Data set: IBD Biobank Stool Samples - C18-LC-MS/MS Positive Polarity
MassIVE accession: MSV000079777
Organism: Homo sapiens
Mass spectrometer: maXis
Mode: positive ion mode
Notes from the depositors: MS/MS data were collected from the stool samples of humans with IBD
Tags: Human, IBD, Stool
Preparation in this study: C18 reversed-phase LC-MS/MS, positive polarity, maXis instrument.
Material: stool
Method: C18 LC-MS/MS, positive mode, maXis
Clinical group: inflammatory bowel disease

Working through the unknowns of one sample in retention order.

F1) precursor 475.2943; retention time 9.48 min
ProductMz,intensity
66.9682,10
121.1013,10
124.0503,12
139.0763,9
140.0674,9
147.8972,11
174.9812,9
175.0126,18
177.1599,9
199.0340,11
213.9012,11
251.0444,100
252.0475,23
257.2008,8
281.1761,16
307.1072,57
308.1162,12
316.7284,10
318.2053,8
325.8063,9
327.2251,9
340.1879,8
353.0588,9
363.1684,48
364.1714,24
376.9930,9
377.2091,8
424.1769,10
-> Best ion formula, uncertain: C28H44O4P+. Estimated probability 0.52.
Ranked candidates for C28H43O4P [M+H]+: CC(C)(C)CC(C)(C)c1ccc(OP(=O)(O)Oc2ccc(C(C)(C)CC(C)(C)C)cc2)cc1: 32% | bis(4-tert-butylphenyl) 2-ethylhexyl phosphate, CCCCC(CC)COP(=O)(Oc1ccc(C(C)(C)C)cc1)Oc1ccc(C(C)(C)C)cc1: 6% | none of these: 62%
Peak assignments: 121.1013: C9H13+ | 251.0444: C12H12O4P+ | 307.1072: C16H20O4P+ | 308.1162: C16H21O4P+• | 363.1684: C20H28O4P+

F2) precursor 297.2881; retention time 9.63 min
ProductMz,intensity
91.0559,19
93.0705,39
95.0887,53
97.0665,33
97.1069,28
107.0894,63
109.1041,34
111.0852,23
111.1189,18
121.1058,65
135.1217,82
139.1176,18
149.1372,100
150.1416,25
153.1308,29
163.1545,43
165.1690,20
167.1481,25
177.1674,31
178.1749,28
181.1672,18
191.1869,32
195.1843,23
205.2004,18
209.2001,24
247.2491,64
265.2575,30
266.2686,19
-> By mass alone: 93.0705 C7H9+. No formula scored well. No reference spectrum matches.

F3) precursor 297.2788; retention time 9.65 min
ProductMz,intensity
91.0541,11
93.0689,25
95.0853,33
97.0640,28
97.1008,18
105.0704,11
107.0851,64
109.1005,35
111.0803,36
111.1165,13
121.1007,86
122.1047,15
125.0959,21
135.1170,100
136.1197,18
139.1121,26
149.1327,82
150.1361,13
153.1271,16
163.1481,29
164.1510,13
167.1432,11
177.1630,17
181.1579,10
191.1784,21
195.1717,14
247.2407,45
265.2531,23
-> A weak lead: FA 18:1 methyl ester, C19H36O2, [M+H]+. Estimated probability 0.57.
Peak assignments: 91.0541: C7H7+ | 93.0689: C7H9+ | 95.0853: C7H11+ | 97.0640: C6H9O+ | 97.1008: C7H13+ | 105.0704: C8H9+ | 107.0851: C8H11+ | 109.1005: C8H13+ | 111.0803: C7H11O+ | 111.1165: C8H15+ | 121.1007: C9H13+ | 125.0959: C8H13O+ | 135.1170: C10H15+ | 139.1121: C9H15O+ | 149.1327: C11H17+ | 153.1271: C10H17O+ | 163.1481: C12H19+ | 167.1432: C11H19O+ | 181.1579: C12H21O+ | 247.2407: C18H31+ (CH6O2 lost) | 265.2531: C18H33O+ (CH4O lost)

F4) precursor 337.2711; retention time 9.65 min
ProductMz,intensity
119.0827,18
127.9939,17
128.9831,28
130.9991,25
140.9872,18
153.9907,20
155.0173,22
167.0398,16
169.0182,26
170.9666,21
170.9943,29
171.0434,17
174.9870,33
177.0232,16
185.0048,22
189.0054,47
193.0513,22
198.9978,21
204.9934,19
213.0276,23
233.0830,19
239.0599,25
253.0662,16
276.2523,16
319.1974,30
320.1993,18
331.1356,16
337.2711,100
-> Ion formula C19H38NaO3+; adduct and structure open. Another ion of the same compound would help confirm this. Some main peaks are unassigned, so the spectrum may be mixed.

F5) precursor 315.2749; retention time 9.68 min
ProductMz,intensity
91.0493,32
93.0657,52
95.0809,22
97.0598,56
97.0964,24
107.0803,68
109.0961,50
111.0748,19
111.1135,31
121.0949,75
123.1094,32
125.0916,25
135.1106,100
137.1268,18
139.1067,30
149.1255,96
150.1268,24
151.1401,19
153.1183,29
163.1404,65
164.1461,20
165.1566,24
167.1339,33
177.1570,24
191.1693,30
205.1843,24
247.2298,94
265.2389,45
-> By mass alone: 107.0803 C3H11N2O2+. No formula scored well. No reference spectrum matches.

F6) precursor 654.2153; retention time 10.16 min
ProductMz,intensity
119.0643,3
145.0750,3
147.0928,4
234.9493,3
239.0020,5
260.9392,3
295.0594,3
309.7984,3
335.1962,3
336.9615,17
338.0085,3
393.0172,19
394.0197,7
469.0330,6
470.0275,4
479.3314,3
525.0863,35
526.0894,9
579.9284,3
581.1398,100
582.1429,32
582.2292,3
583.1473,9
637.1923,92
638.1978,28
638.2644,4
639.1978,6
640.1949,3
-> No formula scored well. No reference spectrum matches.

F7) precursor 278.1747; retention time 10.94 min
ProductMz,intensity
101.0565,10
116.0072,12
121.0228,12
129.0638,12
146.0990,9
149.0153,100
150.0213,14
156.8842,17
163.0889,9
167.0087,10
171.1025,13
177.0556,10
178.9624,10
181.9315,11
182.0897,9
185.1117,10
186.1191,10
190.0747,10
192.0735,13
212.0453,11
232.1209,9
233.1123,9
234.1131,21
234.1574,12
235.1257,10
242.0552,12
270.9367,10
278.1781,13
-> Best ion formula, uncertain: C16H24NO3+. Some main peaks are unassigned, so the spectrum may be mixed.

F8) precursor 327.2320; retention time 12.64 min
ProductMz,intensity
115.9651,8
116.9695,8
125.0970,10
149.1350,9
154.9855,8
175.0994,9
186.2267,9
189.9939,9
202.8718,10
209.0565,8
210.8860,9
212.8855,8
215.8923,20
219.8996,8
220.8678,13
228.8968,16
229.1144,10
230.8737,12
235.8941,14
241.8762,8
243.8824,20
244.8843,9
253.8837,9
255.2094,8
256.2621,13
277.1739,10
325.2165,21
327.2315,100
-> Best ion formula, uncertain: C22H31O2+.

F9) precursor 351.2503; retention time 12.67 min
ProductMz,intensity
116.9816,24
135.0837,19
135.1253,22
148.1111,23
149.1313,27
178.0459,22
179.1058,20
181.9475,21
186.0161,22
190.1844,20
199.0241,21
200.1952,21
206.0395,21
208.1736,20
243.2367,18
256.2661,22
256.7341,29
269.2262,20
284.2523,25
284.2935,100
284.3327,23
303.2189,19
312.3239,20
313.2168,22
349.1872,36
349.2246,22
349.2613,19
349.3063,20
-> By mass alone: 148.1111 C10H14N+. No formula scored well. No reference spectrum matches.

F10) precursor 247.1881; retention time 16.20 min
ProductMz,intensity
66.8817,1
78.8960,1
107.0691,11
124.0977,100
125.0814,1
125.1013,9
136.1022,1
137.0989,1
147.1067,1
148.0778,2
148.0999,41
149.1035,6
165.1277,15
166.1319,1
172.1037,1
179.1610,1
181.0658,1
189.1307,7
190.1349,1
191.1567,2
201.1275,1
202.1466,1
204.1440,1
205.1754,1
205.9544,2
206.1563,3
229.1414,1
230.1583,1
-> Possibly a dimer of the ion at 124.0977. By mass alone: 107.0691 C4H11O3+. No formula scored well. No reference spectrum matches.
